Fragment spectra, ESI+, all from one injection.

Scan(Spectrum="F1", SelectedIonMz=419.2436, data=[(221.1306, 513, "C17H17+"), (187.1123, 539, "C13H15O+"), (185.0960, 678, "C13H13O+"), (161.1022, 457), (157.1003, 657, "C12H13+"), (135.0816, 1000, "C9H11O+"), (129.0719, 487), (121.0639, 465, "C8H9O+"), (117.0706, 587, "C9H9+"), (115.0561, 469)])
Annotation: Tentative composition C24H35O6+. (p = 0.89). Retention 4.8 min.

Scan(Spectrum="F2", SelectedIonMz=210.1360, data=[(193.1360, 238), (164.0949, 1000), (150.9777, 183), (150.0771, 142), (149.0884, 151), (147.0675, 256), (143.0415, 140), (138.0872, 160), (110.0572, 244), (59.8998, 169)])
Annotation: Ion formula C9H16N5O+; adduct and structure open. Retention 3.1 min.

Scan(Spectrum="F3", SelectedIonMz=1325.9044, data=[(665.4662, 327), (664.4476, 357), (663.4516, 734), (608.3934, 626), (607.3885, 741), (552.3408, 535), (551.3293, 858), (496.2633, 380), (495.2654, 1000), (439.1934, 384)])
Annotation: Ion formula C84H127O8P2+; adduct and structure open. This ion alone may not settle the call. Much of the strong signal is not assigned to this ion. Retention 6.9 min.

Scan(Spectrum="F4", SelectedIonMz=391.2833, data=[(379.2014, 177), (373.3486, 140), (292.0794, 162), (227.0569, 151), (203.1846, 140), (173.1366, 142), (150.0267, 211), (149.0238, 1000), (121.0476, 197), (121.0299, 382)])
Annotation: Tentative composition C24H39O4+. Much of the strong signal is not assigned to this ion. Retention 8.0 min.

Scan(Spectrum="F5", SelectedIonMz=190.1274, data=[(114.0924, 1000, "C6H12NO+ loss of C3H8S"), (107.1485, 333), (101.9594, 343)])
Annotation: Tentative composition C9H20NOS+. This scan alone may not settle the call. (p = 0.73). Retention 2.1 min.
Chance of each structure for C9H19NOS [M+H]+: EPTC, CCCN(CCC)C(=O)SCC 11% | other 89%

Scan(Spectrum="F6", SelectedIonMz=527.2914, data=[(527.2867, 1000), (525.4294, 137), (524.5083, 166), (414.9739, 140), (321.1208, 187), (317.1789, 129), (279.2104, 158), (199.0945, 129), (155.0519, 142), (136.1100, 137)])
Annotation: Tentative composition C29H45NaO5P+. This ion alone may not settle the call. Much of the strong signal is not assigned to this ion. Retention 8.0 min.

Scan(Spectrum="F7", SelectedIonMz=245.0204, data=[(212.0370, 208), (210.1026, 138), (210.0496, 1000), (208.0322, 289), (195.0241, 141, "C13H7S+ loss of CH3Cl"), (185.0354, 135), (178.0775, 396), (166.0741, 261), (165.0686, 463, "C13H9+ loss of CHClS"), (152.0580, 146)])
Annotation: Tentative composition C14H10ClS+. May be an in-source fragment. (p = 0.70). Retention 4.5 min.

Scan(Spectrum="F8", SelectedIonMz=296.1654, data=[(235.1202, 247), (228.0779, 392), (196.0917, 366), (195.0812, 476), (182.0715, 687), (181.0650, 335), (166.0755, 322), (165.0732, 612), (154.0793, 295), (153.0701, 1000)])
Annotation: Tentative composition C19H22NO2+. May be an in-source fragment. Much of the strong signal is not assigned to this ion. Retention 3.9 min.

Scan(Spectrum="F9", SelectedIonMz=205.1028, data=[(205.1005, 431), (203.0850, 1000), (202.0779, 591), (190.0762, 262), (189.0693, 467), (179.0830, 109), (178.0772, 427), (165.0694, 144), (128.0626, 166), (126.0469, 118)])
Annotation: Tentative composition C16H13+. Retention 3.4 min.

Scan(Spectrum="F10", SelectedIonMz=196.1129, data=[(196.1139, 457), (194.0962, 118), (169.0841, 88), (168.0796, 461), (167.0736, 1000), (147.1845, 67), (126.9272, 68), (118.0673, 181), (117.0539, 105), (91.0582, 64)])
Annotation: Ion C14H14N+, likely [M+H]+ of C14H13N; structure open. (p = 0.88). Retention 2.8 min.
Chance of each structure for C14H13N [M+H]+: 9-ethylcarbazole, CCn1c2ccccc2c2ccccc21 21% | other 79%

Scan(Spectrum="F11", SelectedIonMz=464.2907, data=[(297.1662, 193), (297.0773, 173), (296.1646, 1000, "C19H22NO2+"), (223.0747, 306, "C15H11O2+"), (213.1119, 186), (197.0910, 296, "C9H13N2O3+"), (195.0852, 405), (182.0774, 233), (179.0926, 186), (100.0769, 169, "C5H10NO+")])
Annotation: Tentative composition C28H38N3O3+. (p = 0.82). Retention 4.9 min.

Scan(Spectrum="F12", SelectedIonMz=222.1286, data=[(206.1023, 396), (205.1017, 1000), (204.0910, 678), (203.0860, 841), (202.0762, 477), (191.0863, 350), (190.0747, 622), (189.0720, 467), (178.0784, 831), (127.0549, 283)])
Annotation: Ion formula C16H16N+; adduct and structure open. Much of the strong signal is not assigned to this ion. Retention 3.2 min.

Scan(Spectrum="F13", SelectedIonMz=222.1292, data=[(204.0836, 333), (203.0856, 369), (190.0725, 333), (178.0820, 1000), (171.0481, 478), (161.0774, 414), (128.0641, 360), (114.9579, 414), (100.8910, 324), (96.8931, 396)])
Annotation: Tentative composition C16H16N+. May be an in-source fragment. Much of the strong signal is not assigned to this ion. Retention 4.4 min.

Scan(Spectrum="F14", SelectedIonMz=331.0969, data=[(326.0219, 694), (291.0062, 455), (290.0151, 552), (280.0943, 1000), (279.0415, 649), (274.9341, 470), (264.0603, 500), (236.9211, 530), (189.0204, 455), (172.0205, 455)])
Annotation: Tentative composition C16H16ClN4O2+. This scan alone may not settle the call. Much of the strong signal is not assigned to this ion. Retention 5.0 min.

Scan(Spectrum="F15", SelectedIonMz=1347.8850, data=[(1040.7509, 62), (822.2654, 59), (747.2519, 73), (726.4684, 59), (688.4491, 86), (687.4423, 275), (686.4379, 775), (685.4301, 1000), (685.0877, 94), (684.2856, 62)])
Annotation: Ion formula C84H126NaO8P2+; adduct and structure open. This ion alone may not settle the call. Much of the strong signal is not assigned to this ion. Retention 6.3 min.

Scan(Spectrum="F16", SelectedIonMz=313.2036, data=[(219.1616, 163), (197.1143, 148), (185.1208, 219), (174.0914, 117, "C11H12NO+"), (160.9939, 130), (140.1451, 153), (122.0811, 137), (121.0761, 1000, "C7H9N2+"), (105.0287, 158), (72.9213, 115)])
Annotation: Tentative composition C18H25N4O+. This scan alone may not settle the call. (p = 0.71). Retention 4.1 min.
Chance of each structure for C18H24N4O [M+H]+: COc1ccccc1N1CCN(CCNc2ccccn2)CC1 25% | other 75%

Scan(Spectrum="F17", SelectedIonMz=450.3109, data=[(335.1537, 147), (296.1638, 1000, "C19H22NO2+"), (266.9633, 140), (228.0856, 180), (224.0818, 201, "C13H10N3O+"), (223.0732, 330), (197.0960, 165, "C14H13O+"), (196.0913, 190), (182.0720, 193), (63.9383, 185)])
Annotation: [M+H]+ of C28H39N3O2; best candidate, uncertain: Snc 80, C=CCN1CC(C)N(C(c2ccc(C(=O)N(CC)CC)cc2)c2cccc(OC)c2)CC1C. (p = 0.58). Retention 3.3 min.
Chance of each structure for C28H39N3O2 [M+H]+: Snc 80, C=CCN1CC(C)N(C(c2ccc(C(=O)N(CC)CC)cc2)c2cccc(OC)c2)CC1C 58% | C=CCN1CC(C)N(C(c2cccc(OC)c2)c2cccc(C(=O)N(CC)CC)c2)CC1C 4% | other 38%

Scan(Spectrum="F18", SelectedIonMz=313.2033, data=[(219.1441, 172), (188.0775, 157), (175.0845, 266, "C10H11N2O+"), (138.0561, 142), (135.0423, 168), (122.0767, 274), (121.0768, 1000, "C7H9N2+"), (116.1118, 168), (101.9534, 139), (95.0837, 157, "C7H11+")])
Annotation: [M+H]+ of C18H24N4O; best candidate, uncertain: COc1ccccc1N1CCN(CCNc2ccccn2)CC1. (p = 0.66). Retention 2.9 min.
Chance of each structure for C18H24N4O [M+H]+: COc1ccccc1N1CCN(CCNc2ccccn2)CC1 66% | other 34%

Scan(Spectrum="F19", SelectedIonMz=241.1708, data=[(197.1144, 85), (196.1130, 723, "C14H14N+ loss of C2H7N"), (180.0759, 68), (169.0851, 130), (168.0809, 631, "C12H10N+ (*C(c1ccccc1)c1ccccn1)"), (167.0731, 1000), (164.9832, 61), (122.1012, 68), (118.0665, 185, "C8H8N+"), (117.0605, 103)])
Annotation: Likely pheniramine, CN(C)CCC(c1ccccc1)c1ccccn1 (C16H20N2, [M+H]+). This scan alone may not settle the call. (p = 0.79). Retention 2.7 min.
Chance of each structure for C16H20N2 [M+H]+: pheniramine, CN(C)CCC(c1ccccc1)c1ccccn1 79% | other 21%

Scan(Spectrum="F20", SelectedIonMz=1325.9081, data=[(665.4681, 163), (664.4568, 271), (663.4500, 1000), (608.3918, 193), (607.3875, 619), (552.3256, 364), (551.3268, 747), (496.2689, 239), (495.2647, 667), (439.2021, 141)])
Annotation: Ion formula C84H127O8P2+; adduct and structure open. This ion alone may not settle the call. Much of the strong signal is not assigned to this ion. Retention 9.2 min.

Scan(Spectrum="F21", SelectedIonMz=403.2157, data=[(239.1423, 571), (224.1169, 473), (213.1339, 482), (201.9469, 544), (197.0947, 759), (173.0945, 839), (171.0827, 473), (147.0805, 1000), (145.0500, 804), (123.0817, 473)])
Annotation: Tentative composition C23H31O6+. This scan alone may not settle the call. Much of the strong signal is not assigned to this ion. Retention 4.5 min.

Scan(Spectrum="F22", SelectedIonMz=250.1455, data=[(250.1422, 186, "C14H20NO3+ (precursor)"), (206.1086, 144), (176.0733, 144), (163.0647, 167), (162.0515, 165), (147.0448, 1000, "C9H7O2+"), (144.0813, 120, "C10H10N+"), (121.0620, 153), (119.0506, 122, "C8H7O+"), (110.0981, 146)])
Annotation: Tentative composition C14H20NO3+. (p = 0.81). Retention 2.8 min.

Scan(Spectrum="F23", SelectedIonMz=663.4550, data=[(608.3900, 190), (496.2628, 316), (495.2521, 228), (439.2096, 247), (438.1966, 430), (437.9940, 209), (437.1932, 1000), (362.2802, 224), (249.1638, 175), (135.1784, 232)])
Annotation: Tentative composition C42H64O4P+. This spectrum alone may not be enough to confirm it. Much of the strong signal is not assigned to this ion. Retention 5.2 min.

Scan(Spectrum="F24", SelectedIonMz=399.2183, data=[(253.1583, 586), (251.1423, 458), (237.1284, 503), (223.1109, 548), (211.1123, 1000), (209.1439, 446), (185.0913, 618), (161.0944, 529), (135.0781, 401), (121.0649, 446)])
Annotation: Tentative composition C24H31O5+. Much of the strong signal is not assigned to this ion. Retention 4.7 min.

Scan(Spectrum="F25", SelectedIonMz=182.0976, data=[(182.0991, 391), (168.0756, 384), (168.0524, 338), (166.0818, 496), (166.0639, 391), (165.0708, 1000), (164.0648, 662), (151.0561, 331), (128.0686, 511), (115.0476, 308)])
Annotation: Tentative composition C13H12N+. May be an in-source fragment. Much of the strong signal is not assigned to this ion. Retention 3.9 min.

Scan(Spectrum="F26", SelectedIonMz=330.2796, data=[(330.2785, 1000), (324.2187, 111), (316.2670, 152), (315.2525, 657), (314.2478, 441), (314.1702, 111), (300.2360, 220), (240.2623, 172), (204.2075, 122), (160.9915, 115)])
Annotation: Tentative composition C22H36NO+. Retention 8.1 min.

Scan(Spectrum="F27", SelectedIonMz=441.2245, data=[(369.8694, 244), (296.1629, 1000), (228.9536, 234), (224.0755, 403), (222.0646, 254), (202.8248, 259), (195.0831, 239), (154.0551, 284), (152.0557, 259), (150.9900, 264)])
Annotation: Tentative composition C24H34NaO6+. This ion alone may not settle the call. Much of the strong signal is not assigned to this ion. Retention 4.8 min.

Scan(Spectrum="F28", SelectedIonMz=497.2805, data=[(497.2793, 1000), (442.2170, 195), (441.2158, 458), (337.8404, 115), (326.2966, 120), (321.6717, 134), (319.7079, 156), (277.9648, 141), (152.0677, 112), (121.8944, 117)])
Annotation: Ion formula C28H43NaO4P+; adduct and structure open. This ion alone may not settle the call. Retention 7.5 min.

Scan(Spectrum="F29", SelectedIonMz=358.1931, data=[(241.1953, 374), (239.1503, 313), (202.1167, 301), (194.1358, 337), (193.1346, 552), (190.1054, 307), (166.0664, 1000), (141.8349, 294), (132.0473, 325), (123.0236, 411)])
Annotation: Ion C20H25FN3O2+, likely [M+H]+ of C20H24FN3O2; structure open. Much of the strong signal is not assigned to this ion. Retention 3.7 min.

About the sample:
Acquired on: maXis
Sample: run type: standard; dose: 10 µM; extract: methanol
Study: NIH Pharmacologically Active Library
